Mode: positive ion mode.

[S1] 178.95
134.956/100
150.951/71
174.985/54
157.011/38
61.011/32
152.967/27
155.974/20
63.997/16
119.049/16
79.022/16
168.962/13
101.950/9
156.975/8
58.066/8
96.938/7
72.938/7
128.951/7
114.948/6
Likely inorganic or metal-containing ion. RT 225 s.

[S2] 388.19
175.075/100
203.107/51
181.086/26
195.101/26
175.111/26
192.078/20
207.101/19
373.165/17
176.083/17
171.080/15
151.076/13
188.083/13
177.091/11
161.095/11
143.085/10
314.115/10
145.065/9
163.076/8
Small ions: 143.085 C11H11+. RT 255 s.

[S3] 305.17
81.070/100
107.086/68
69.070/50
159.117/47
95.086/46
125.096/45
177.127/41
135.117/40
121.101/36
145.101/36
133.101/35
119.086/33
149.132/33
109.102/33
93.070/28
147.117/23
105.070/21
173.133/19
Small ions: 173.133 C13H17+, 159.117 C12H15+, 149.132 C11H17+, 147.117 C11H15+, 145.101 C11H13+, 135.117 C10H15+, 133.101 C10H13+, 125.096 C8H13O+, 119.086 C9H11+, 109.102 C8H13+, 107.086 C8H11+, 105.070 C8H9+, 95.086 C7H11+, 93.070 C7H9+, 81.070 C6H9+, 69.070 C5H9+. RT 273 s.

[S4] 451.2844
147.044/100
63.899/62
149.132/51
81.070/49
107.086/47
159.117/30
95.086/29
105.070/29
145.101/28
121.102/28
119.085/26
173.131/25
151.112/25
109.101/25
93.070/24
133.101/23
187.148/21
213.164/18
Small ions: 159.117 C12H15+, 151.112 C10H15O+, 149.132 C11H17+, 133.101 C10H13+, 119.085 C9H11+, 109.101 C8H13+, 107.086 C8H11+, 105.070 C8H9+, 95.086 C7H11+, 93.070 C7H9+, 81.070 C6H9+. RT 349 s.

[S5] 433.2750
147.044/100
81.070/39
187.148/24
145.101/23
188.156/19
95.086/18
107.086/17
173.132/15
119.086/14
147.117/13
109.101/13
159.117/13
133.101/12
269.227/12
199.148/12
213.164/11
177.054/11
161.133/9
Small ions: 173.132 C13H17+, 161.133 C12H17+, 159.117 C12H15+, 147.117 C11H15+, 145.101 C11H13+, 133.101 C10H13+, 119.086 C9H11+, 109.101 C8H13+, 107.086 C8H11+, 95.086 C7H11+, 81.070 C6H9+. RT 350 s.

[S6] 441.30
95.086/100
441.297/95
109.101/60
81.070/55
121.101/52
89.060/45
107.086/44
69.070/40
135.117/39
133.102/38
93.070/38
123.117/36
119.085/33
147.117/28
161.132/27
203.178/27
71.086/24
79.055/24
Small ions: 147.117 C11H15+, 135.117 C10H15+, 133.102 C10H13+, 123.117 C9H15+, 119.085 C9H11+, 109.101 C8H13+, 107.086 C8H11+, 95.086 C7H11+, 93.070 C7H9+, 89.060 C4H9O2+, 81.070 C6H9+, 79.055 C6H7+, 71.086 C5H11+, 69.070 C5H9+. Possible markers: 89.060 (polyethylene glycol unit). RT 400 s.

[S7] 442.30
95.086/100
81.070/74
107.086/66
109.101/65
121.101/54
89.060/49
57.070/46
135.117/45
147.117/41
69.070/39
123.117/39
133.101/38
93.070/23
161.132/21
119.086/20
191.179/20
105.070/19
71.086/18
Small ions: 147.117 C11H15+, 135.117 C10H15+, 133.101 C10H13+, 123.117 C9H15+, 119.086 C9H11+, 109.101 C8H13+, 107.086 C8H11+, 105.070 C8H9+, 95.086 C7H11+, 93.070 C7H9+, 89.060 C4H9O2+, 81.070 C6H9+, 71.086 C5H11+, 69.070 C5H9+, 57.070 C4H9+. Possible markers: 89.060 (polyethylene glycol unit). RT 401 s.

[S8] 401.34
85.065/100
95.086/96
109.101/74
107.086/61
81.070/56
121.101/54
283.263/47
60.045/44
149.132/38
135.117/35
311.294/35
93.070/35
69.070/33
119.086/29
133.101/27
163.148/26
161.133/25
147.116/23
Small ions: 163.148 C12H19+, 161.133 C12H17+, 149.132 C11H17+, 135.117 C10H15+, 133.101 C10H13+, 119.086 C9H11+, 109.101 C8H13+, 107.086 C8H11+, 95.086 C7H11+, 93.070 C7H9+, 85.065 C5H9O+, 81.070 C6H9+, 69.070 C5H9+, 60.045 C2H6NO+. RT 425 s.

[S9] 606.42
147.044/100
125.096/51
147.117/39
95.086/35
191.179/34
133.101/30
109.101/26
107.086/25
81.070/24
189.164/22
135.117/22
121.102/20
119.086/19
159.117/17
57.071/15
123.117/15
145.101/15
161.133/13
Small ions: 161.133 C12H17+, 159.117 C12H15+, 147.117 C11H15+, 145.101 C11H13+, 135.117 C10H15+, 133.101 C10H13+, 125.096 C8H13O+, 123.117 C9H15+, 119.086 C9H11+, 109.101 C8H13+, 107.086 C8H11+, 95.086 C7H11+, 81.070 C6H9+, 57.071 C4H9+. RT 459 s.

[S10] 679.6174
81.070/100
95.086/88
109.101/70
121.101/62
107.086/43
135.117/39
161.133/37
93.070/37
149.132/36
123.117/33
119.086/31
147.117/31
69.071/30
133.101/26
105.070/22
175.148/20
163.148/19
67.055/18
Small ions: 161.133 C12H17+, 149.132 C11H17+, 147.117 C11H15+, 135.117 C10H15+, 133.101 C10H13+, 123.117 C9H15+, 119.086 C9H11+, 109.101 C8H13+, 107.086 C8H11+, 105.070 C8H9+, 95.086 C7H11+, 93.070 C7H9+, 81.070 C6H9+, 69.071 C5H9+, 67.055 C5H7+. RT 462 s.

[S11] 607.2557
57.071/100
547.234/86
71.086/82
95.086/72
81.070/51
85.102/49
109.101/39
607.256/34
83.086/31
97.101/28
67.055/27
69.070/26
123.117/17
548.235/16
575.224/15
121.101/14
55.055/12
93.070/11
Small ions: 123.117 C9H15+, 109.101 C8H13+, 97.101 C7H13+, 95.086 C7H11+, 93.070 C7H9+, 85.102 C6H13+, 83.086 C6H11+, 81.070 C6H9+, 71.086 C5H11+, 69.070 C5H9+, 67.055 C5H7+, 57.071 C4H9+, 55.055 C4H7+. RT 467 s.

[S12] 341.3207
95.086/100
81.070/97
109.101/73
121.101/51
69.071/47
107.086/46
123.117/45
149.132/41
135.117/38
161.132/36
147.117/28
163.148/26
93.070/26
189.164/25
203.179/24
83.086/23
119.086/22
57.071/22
Small ions: 163.148 C12H19+, 161.132 C12H17+, 149.132 C11H17+, 147.117 C11H15+, 135.117 C10H15+, 123.117 C9H15+, 119.086 C9H11+, 109.101 C8H13+, 107.086 C8H11+, 95.086 C7H11+, 93.070 C7H9+, 83.086 C6H11+, 81.070 C6H9+, 69.071 C5H9+. RT 499 s.

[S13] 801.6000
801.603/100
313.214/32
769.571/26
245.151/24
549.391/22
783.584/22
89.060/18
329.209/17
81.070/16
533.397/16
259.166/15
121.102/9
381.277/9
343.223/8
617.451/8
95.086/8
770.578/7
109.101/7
Small ions: 109.101 C8H13+, 95.086 C7H11+, 89.060 C4H9O2+, 81.070 C6H9+. Possible markers: 89.060 (polyethylene glycol unit). RT 502 s.

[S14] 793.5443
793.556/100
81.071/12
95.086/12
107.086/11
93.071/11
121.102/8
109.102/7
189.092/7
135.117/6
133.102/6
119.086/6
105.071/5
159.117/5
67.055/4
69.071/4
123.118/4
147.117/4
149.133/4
Small ions: 159.117 C12H15+, 149.133 C11H17+, 147.117 C11H15+, 135.117 C10H15+, 133.102 C10H13+, 119.086 C9H11+, 109.102 C8H13+, 107.086 C8H11+, 105.071 C8H9+, 95.086 C7H11+, 67.055 C5H7+. RT 518 s.

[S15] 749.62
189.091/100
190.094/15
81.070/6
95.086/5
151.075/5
Small ions: 95.086 C7H11+, 81.070 C6H9+. RT 531 s.

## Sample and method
Source: Euphorbiaceae
MS platform: Q-Exactive Plus
Preparation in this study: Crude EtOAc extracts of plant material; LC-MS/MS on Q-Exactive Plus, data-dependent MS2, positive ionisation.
Setting: New Caledonia
Material: plant crude extract
Method: Q-Exactive Plus, ddMS2, positive mode
Extract: ethyl acetate
Title: New Caledonian Euphorbiaceae part2
Accession: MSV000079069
